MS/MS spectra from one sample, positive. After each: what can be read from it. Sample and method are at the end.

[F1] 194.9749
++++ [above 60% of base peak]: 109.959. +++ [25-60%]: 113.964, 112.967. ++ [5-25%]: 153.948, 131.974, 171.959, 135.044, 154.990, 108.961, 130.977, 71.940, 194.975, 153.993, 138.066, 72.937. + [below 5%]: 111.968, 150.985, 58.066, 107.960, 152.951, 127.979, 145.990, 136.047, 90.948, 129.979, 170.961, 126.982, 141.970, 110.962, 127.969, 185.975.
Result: Likely inorganic or metal-containing ion. (p = 0.80). RT = 0.2 min

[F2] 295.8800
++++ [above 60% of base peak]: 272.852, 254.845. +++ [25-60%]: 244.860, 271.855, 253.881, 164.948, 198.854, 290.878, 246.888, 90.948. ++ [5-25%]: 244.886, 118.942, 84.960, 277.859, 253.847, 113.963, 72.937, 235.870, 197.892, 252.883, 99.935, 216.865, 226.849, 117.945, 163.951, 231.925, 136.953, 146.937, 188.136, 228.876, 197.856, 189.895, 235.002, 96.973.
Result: Likely inorganic or metal-containing ion. (p = 0.80). RT = 0.2 min

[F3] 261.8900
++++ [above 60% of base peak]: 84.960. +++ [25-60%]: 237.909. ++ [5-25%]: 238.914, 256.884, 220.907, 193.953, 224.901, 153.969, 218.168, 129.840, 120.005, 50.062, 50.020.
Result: Likely inorganic or metal-containing ion. (p = 0.80). RT = 0.2 min

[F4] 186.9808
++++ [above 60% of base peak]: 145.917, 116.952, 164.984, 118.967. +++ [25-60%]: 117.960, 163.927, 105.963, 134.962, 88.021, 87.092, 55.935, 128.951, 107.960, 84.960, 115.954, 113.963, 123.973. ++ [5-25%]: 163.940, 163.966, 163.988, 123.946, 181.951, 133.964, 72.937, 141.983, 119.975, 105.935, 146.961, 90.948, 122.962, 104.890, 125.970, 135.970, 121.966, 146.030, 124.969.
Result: Likely inorganic or metal-containing ion. (p = 0.80). RT = 0.2 min

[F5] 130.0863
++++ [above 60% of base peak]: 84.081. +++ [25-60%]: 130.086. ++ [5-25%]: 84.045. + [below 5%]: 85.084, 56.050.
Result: Tentatively Pipecolic acid, O=C(O)C1CCCCN1 (C6H11NO2, [M+H]+). Class: Carboxylic acids and derivatives. (p = 0.69). RT = 0.2 min.
Peaks:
  84.045 C4H6NO+ loss of C2H6O
  84.081 C5H10N+ loss of CH2O2
  130.086 precursor
Candidates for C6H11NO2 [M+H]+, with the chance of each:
  0.69 Pipecolic acid, O=C(O)C1CCCCN1
  0.31 something else

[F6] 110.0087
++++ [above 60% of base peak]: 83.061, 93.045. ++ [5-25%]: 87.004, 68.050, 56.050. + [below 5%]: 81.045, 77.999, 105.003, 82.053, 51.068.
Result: Probably not a sample metabolite as such: magnesium adduct ion, MgC3H4NO2+. This scan alone may not settle the call. (p = 0.78). RT = 0.2 min

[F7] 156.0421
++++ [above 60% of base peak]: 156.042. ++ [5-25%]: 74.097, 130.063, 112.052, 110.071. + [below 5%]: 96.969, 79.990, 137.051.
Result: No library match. No confident formula. Mass differences fit CO2 to 112.052, C3H9N to 96.969. RT = 0.3 min

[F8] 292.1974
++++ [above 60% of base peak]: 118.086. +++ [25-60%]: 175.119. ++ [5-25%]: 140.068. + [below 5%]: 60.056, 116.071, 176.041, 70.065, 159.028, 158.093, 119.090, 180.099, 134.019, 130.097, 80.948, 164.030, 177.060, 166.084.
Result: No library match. No confident formula. RT = 0.3 min

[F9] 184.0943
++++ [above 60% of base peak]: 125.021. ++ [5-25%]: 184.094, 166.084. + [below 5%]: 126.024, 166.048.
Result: Ion formula C7H15NNaO3+; adduct and structure open. This scan alone may not settle the call. (p = 0.92). RT = 0.3 min.
Peaks:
  125.021 C4H6NaO3+ loss of C3H9N
  166.084 C7H13NNaO2+ loss of H2O
  184.094 precursor
Candidates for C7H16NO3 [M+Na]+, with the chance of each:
  0.36 Carnitine, C[N+](C)(C)CC(O)CC(=O)O
  0.64 something else

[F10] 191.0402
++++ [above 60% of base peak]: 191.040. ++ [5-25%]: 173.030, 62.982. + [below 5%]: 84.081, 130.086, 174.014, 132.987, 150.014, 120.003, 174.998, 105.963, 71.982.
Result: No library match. No confident formula. Mass differences fit H2O to 173.030. RT = 0.3 min

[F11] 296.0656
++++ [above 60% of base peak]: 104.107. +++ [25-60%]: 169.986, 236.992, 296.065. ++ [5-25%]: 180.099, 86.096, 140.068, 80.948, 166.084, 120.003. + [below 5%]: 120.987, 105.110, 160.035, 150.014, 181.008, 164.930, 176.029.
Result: Ion formula probably C8H20KNO6P+. Another ion of the same compound would help confirm this. (p = 0.51). RT = 0.3 min.
Peaks:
  86.096 C5H12N+
  104.107 C5H14NO+
  236.992 C5H11KO6P+ loss of C3H9N
  296.065 precursor

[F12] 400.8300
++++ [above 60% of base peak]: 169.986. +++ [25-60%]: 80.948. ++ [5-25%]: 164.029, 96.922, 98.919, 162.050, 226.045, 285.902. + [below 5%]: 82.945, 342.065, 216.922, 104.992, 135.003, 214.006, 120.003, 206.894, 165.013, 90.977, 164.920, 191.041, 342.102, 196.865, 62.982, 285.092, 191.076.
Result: Likely inorganic or metal-containing ion. This scan alone may not settle the call. (p = 0.78). RT = 0.3 min

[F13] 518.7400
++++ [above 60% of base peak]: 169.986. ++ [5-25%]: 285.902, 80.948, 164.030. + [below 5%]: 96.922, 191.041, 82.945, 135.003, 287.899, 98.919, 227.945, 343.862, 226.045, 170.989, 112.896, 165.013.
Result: Likely inorganic or metal-containing ion. (p = 0.80). RT = 0.3 min

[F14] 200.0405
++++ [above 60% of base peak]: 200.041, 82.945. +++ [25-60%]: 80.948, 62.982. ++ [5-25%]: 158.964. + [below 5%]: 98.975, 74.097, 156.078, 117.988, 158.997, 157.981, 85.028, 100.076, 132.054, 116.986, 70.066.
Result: Likely inorganic or metal-containing ion. (p = 0.80). RT = 0.3 min

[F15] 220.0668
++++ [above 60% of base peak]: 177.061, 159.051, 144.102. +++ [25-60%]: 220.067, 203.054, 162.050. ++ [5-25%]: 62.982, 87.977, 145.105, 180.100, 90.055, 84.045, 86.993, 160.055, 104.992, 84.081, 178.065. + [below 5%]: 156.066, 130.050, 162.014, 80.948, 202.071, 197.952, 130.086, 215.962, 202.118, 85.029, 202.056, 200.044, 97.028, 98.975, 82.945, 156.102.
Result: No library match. No confident formula. Mass differences fit HNCO to 177.061. RT = 0.3 min

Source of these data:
Organism or sample type: Mus musculus
Mass spectrometer: Q Exactive
Material: serum
Strain: C57BL/6N
Extract: methanol-water (4:1)
Method: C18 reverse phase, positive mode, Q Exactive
Treatment: sleep deprivation
Data set: ONR Primary - plasma
